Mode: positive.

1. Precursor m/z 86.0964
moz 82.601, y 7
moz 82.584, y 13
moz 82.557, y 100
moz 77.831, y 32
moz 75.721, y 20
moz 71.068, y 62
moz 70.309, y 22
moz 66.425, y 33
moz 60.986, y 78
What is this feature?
Best ion formula, uncertain: C5H12N+. This scan alone may not settle the call. Some main peaks are unassigned, so the spectrum may be mixed. tR 148 s.

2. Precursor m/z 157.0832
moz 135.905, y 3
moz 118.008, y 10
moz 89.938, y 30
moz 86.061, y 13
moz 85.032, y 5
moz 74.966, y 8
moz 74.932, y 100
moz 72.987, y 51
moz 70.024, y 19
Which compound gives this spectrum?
Reads as inorganic or metal-containing ion. This scan alone may not settle the call. Estimated probability 0.72. tR 143 s.

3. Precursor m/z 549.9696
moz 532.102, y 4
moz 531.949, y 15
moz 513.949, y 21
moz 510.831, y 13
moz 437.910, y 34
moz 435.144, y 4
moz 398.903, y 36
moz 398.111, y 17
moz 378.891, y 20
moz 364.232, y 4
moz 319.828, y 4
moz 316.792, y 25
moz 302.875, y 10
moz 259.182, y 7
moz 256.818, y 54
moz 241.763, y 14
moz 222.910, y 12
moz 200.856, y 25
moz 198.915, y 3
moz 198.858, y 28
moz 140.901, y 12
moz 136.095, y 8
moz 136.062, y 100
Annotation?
Reads as inorganic or metal-containing ion. Estimated probability 0.65. tR 144 s.

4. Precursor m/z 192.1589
moz 114.881, y 21
moz 102.090, y 83
moz 97.027, y 5
moz 80.946, y 56
moz 70.089, y 4
moz 70.065, y 68, assignment C4H8N+ (loss of C5H14O3)
moz 69.069, y 100, assignment C5H9+ (loss of C4H13NO3)
What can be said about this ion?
Best ion formula, uncertain: C9H22NO3+. Estimated probability 0.86. tR 146 s.
Possible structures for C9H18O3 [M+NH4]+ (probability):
- 9-Hydroxynonanoic acid, O=C(O)CCCCCCCCO, p=10%
- 8-methoxyoctanoic Acid, COCCCCCCCC(=O)O, p=4%
- something else, p=86%

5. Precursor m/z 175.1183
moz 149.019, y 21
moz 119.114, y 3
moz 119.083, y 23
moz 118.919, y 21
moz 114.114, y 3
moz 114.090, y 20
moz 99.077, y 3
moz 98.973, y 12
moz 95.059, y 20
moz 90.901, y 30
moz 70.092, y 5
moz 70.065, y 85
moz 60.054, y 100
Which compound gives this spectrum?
Best ion formula, uncertain: C6H15N4O2+. tR 143 s.

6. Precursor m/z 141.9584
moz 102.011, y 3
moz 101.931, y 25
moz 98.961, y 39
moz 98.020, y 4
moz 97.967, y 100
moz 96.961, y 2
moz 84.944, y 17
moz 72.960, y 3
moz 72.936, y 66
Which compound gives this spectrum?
Reads as inorganic or metal-containing ion. Estimated probability 0.65. tR 145 s.

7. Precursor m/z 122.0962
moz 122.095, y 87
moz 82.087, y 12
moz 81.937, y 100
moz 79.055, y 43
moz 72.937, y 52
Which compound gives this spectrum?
The ion is C8H12N+. tR 149 s.

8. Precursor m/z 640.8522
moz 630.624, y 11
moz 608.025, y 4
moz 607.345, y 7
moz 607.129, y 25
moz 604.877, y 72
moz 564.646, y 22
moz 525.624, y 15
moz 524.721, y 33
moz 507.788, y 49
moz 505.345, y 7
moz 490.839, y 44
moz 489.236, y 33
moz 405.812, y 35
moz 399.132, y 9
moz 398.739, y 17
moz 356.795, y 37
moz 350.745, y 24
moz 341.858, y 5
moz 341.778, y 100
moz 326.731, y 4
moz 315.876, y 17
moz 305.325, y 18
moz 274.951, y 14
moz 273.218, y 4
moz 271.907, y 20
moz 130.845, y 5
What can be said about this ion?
Reads as inorganic or metal-containing ion. Estimated probability 0.65. tR 146 s.

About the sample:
Source: Homo sapiens
MS platform: 6540 Q-TOF LC/MS
Material: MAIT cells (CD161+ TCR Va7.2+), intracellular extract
Time: 16 h
Treatment: anti-CD3/CD28 antibodies
Project: Metabolomics Workbench ST001653 - GNPS Mucosal-Associated-Invariant-T (MAIT) cells stimulated with IL-12/IL-12, anti-CD3/CD28 or both for 16 hours
Keywords: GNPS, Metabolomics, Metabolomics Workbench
